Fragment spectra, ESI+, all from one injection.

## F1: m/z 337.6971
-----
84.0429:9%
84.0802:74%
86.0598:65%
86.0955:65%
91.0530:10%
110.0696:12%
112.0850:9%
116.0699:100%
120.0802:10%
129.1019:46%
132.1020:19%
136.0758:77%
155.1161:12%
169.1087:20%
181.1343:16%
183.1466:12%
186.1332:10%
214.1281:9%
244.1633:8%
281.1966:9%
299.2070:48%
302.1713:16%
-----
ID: Small ions: 136.0758 C8H10NO+, 129.1019 C6H13N2O+, 116.0699 C5H10NO2+, 86.0598 C4H8NO+, 84.0802 C5H10N+. Observed at 2.2 min.

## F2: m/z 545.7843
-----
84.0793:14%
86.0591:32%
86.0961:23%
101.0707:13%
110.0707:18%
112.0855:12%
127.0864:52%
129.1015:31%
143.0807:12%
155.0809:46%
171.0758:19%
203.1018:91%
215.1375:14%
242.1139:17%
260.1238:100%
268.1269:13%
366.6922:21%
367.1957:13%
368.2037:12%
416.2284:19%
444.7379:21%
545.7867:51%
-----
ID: Small ions: 171.0758 C7H11N2O3+, 155.0809 C7H11N2O2+, 143.0807 C6H11N2O2+, 129.1015 C6H13N2O+, 127.0864 C6H11N2O+, 110.0707 C5H8N3+, 101.0707 C4H9N2O+, 86.0961 C5H12N+. Observed at 2.2 min.

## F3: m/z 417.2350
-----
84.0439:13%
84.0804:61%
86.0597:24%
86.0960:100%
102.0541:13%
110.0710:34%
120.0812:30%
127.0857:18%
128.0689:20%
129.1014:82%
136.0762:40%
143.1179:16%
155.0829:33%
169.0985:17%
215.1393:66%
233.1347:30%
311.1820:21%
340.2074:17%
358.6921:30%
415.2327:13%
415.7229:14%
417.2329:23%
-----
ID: Small ions: 143.1179 C7H15N2O+, 129.1014 C6H13N2O+, 127.0857 C6H11N2O+, 110.0710 C5H8N3+, 102.0541 C4H8NO2+, 86.0960 C5H12N+, 86.0597 C4H8NO+, 84.0804 C5H10N+, 84.0439 C4H6NO+. Observed at 2.2 min.

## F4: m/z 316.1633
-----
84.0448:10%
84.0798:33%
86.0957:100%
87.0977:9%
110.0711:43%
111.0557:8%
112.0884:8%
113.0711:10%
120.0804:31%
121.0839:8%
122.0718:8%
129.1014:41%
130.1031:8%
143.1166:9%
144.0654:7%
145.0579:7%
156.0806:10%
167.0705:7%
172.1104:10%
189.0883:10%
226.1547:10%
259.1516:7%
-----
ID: Small ions: 144.0654 C6H10NO3+, 129.1014 C6H13N2O+, 113.0711 C5H9N2O+, 110.0711 C5H8N3+, 86.0957 C5H12N+. Observed at 2.2 min.

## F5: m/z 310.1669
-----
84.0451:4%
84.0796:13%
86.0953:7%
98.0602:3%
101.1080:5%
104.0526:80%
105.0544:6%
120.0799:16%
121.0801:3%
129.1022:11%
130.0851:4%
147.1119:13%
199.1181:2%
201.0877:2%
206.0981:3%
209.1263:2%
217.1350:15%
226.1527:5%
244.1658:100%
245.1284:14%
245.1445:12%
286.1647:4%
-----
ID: Small ions: 129.1022 C6H13N2O+. Observed at 2.3 min.

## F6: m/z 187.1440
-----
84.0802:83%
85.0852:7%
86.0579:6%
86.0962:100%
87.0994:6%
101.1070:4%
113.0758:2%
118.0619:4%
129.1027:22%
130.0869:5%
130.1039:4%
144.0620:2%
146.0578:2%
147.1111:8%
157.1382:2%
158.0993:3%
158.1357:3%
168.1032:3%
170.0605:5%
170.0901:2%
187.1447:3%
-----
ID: C9H19N2O2+; most likely C9H18N2O2 as [M+H]+. No structure assigned. This scan alone may not settle the call. Estimated probability 0.71. Observed at 2.1 min.
Peaks: 187.1447 = C9H19N2O2+ (precursor); 129.1027 = C6H13N2O+; 86.0962 = C5H12N+; 84.0802 = C5H10N+

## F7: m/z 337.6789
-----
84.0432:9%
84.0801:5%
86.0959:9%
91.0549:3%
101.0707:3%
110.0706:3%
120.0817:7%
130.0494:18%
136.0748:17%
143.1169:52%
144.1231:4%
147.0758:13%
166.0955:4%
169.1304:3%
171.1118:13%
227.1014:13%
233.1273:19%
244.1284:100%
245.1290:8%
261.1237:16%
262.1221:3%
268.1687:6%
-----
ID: Small ions: 136.0748 C8H10NO+, 130.0494 C5H8NO3+, 86.0959 C5H12N+. Observed at 2.3 min.

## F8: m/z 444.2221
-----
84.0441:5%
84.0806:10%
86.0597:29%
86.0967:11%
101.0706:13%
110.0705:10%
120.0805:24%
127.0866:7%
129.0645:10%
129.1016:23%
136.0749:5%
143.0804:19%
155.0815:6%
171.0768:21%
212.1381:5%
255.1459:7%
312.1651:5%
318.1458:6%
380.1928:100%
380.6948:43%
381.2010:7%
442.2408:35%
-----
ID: Small ions: 155.0815 C7H11N2O2+, 129.1016 C6H13N2O+, 127.0866 C6H11N2O+, 110.0705 C5H8N3+, 101.0706 C4H9N2O+, 86.0967 C5H12N+, 86.0597 C4H8NO+, 84.0806 C5H10N+, 84.0441 C4H6NO+. Observed at 2.2 min.

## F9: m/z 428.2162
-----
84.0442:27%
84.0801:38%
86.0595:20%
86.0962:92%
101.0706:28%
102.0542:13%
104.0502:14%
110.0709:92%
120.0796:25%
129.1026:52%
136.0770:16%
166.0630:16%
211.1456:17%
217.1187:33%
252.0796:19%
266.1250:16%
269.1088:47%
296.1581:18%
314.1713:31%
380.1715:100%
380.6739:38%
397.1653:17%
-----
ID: Small ions: 110.0709 C5H8N3+, 102.0542 C4H8NO2+, 101.0706 C4H9N2O+, 86.0962 C5H12N+, 86.0595 C4H8NO+, 84.0801 C5H10N+, 84.0442 C4H6NO+. Observed at 2.2 min.

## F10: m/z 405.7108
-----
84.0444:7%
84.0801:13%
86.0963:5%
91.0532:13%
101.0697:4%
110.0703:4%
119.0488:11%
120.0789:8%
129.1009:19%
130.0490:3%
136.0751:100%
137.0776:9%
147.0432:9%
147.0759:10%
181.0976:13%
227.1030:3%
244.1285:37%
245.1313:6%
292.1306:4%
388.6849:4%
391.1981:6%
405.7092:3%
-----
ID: Small ions: 147.0759 C5H11N2O3+, 136.0751 C8H10NO+, 84.0801 C5H10N+, 84.0444 C4H6NO+. Observed at 2.2 min.

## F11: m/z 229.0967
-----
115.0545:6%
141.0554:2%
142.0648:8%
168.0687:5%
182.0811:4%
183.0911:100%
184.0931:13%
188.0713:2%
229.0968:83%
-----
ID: [M+H]+ of C13H12N2O2; best candidate, uncertain: CC1=NC(C(=O)O)Cc2c1[nH]c1ccccc21. This scan alone may not settle the call. Estimated probability 0.56. Observed at 2.2 min.
Peaks: 229.0968 = C13H13N2O2+ (precursor); 183.0911 = C12H11N2+; 142.0648 = C10H8N+; 115.0545 = C9H7+
Ranked candidates for C13H12N2O2 [M+H]+: CC1=NC(C(=O)O)Cc2c1[nH]c1ccccc21 56%; other 44%

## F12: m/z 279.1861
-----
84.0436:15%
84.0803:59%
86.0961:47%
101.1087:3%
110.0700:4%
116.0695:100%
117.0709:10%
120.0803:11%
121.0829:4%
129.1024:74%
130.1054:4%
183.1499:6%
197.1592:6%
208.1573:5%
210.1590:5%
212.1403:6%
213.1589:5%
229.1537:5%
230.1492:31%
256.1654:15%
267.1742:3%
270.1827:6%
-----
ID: Tentative composition C19H23N2+. This scan alone may not settle the call. Much of the strong signal is not assigned to this ion. Observed at 2.1 min.

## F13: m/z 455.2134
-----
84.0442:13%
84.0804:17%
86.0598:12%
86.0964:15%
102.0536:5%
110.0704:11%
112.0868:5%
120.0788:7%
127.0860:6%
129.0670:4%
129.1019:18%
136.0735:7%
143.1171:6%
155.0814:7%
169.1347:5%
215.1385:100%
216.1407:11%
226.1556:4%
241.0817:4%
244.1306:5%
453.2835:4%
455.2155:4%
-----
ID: C20H31N4O8+; most likely C20H30N4O8 as [M+H]+. No structure assigned. Estimated probability 0.78. Observed at 2.2 min.
Peaks: 455.2155 = C20H31N4O8+ (precursor); 241.0817 = C10H13N2O5+; 215.1385 = C10H19N2O3+; 155.0814 = C7H11N2O2+; 143.1171 = C7H15N2O+; 129.1019 = C6H13N2O+; 127.0860 = C6H11N2O+; 112.0868 = C5H10N3+; 110.0704 = C5H8N3+; 86.0964 = C5H12N+; 86.0598 = C4H8NO+; 84.0804 = C5H10N+; 84.0442 = C4H6NO+

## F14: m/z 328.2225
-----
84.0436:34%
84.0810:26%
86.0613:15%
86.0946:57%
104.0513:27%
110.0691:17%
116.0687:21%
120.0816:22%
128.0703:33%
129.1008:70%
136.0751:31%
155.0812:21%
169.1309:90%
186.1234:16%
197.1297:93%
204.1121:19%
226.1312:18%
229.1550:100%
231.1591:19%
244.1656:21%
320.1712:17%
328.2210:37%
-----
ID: The ion is C16H30N3O4+. Observed at 2.3 min.

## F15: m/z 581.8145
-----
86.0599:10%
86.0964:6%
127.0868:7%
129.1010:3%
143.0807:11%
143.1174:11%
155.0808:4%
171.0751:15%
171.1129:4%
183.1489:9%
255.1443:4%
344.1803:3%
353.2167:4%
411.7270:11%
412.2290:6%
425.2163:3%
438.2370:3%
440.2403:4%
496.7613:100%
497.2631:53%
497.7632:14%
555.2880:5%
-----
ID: Small ions: 143.1174 C7H15N2O+, 143.0807 C6H11N2O2+, 86.0964 C5H12N+, 86.0599 C4H8NO+. Observed at 2.3 min.

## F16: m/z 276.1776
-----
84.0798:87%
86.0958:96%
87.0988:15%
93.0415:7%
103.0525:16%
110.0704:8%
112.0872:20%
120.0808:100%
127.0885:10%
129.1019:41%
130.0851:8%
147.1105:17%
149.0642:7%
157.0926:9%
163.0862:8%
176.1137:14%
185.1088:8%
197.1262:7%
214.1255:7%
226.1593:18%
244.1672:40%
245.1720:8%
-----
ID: Small ions: 129.1019 C6H13N2O+, 110.0704 C5H8N3+, 86.0958 C5H12N+. Observed at 2.2 min.

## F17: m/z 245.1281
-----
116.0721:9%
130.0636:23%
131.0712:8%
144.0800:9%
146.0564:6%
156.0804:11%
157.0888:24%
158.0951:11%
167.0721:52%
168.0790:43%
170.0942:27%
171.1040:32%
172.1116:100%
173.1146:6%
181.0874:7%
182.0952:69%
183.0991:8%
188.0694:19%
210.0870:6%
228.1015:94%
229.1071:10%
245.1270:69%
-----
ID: C14H17N2O2+; most likely C14H16N2O2 as [M+H]+. No structure assigned. Likely class: Harmala alkaloids. Estimated probability 0.78. Observed at 2.3 min.
Peaks: 245.1270 = C14H17N2O2+ (precursor); 228.1015 = C14H14NO2+; 188.0694 = C11H10NO2+; 182.0952 = C13H12N+; 172.1116 = C12H14N+; 171.1040 = C12H13N+•; 167.0721 = C12H9N+•; 157.0888 = C11H11N+•; 156.0804 = C11H10N+; 144.0800 = C10H10N+
Ranked candidates for C14H16N2O2 [M+H]+: CC1(C)NC(C(=O)O)Cc2c1[nH]c1ccccc21 40%; CCC1NC(C(=O)O)Cc2c1[nH]c1ccccc21 26%; other 34%

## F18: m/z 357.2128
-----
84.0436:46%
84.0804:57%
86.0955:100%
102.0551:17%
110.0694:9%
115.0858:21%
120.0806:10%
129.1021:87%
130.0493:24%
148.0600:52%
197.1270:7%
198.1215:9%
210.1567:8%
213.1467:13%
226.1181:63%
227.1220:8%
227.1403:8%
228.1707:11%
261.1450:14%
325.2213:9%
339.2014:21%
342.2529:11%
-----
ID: C16H29N4O5+; most likely C16H28N4O5 as [M+H]+. No structure assigned. Estimated probability 0.86. Observed at 2.2 min.
Peaks: 339.2014 = C16H27N4O4+; 228.1707 = C11H22N3O2+; 226.1181 = C10H16N3O3+; 197.1270 = C10H17N2O2+; 148.0600 = C5H10NO4+; 130.0493 = C5H8NO3+; 129.1021 = C6H13N2O+; 115.0858 = C5H11N2O+; 102.0551 = C4H8NO2+; 86.0955 = C5H12N+; 84.0804 = C5H10N+; 84.0436 = C4H6NO+

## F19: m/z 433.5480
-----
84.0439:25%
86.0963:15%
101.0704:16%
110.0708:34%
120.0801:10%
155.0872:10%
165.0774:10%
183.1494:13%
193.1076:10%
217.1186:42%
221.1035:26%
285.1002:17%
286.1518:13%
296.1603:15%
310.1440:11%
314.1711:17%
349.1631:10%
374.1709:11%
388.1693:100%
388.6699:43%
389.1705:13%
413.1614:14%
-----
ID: Small ions: 110.0708 C5H8N3+, 101.0704 C4H9N2O+, 86.0963 C5H12N+, 84.0439 C4H6NO+. Observed at 2.1 min.

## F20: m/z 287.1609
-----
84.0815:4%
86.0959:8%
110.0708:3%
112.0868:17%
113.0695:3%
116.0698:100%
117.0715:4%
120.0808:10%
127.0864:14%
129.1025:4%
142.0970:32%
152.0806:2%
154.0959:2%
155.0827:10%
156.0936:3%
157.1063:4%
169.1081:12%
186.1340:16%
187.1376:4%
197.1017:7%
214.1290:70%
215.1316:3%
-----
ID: Small ions: 127.0864 C6H11N2O+, 116.0698 C5H10NO2+, 112.0868 C5H10N3+, 86.0959 C5H12N+. Observed at 2.3 min.

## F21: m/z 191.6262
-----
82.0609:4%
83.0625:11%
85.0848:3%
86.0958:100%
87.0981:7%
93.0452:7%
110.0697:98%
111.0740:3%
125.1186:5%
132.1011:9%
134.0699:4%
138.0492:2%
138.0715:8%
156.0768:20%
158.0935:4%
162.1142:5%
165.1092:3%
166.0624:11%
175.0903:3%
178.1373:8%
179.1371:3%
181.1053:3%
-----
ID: No confident match or formula. Observed at 2.2 min.

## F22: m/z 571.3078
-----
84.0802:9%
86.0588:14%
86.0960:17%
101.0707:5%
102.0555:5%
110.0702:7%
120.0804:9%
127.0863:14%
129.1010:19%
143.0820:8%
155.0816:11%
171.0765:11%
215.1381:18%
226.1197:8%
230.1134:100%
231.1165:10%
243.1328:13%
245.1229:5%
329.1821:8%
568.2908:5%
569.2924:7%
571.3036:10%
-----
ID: Tentative composition C25H43N6O9+. Estimated probability 0.57. Observed at 2.2 min.
Peaks: 571.3036 = C25H43N6O9+ (precursor); 245.1229 = C9H17N4O4+; 243.1328 = C11H19N2O4+; 230.1134 = C9H16N3O4+; 215.1381 = C10H19N2O3+; 171.0765 = C7H11N2O3+; 155.0816 = C7H11N2O2+; 143.0820 = C6H11N2O2+; 129.1010 = C6H13N2O+; 127.0863 = C6H11N2O+; 110.0702 = C5H8N3+; 102.0555 = C4H8NO2+; 101.0707 = C4H9N2O+; 86.0960 = C5H12N+; 84.0802 = C5H10N+
Ranked candidates for C25H42N6O9 [M+H]+: CCC(C)C(NC(=O)C(N)CCC(=O)O)C(=O)NC(C(=O)N1CCCC1C(=O)NC(CC(N)=O)C(=O)O)C(C)C 29%; other 71%

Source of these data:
Species named by the depositors: Homo sapiens
Acquired on: maXis
Setting: aerobic
Medium: reinforced clostridial medium
Material: culture supernatant
Strain: Staphylococcus warneri SK66
Method: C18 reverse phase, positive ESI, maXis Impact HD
Extract: SPE, 100% methanol elution
Title: HMP cultures full set
Keywords: bacteria, cultures, gut
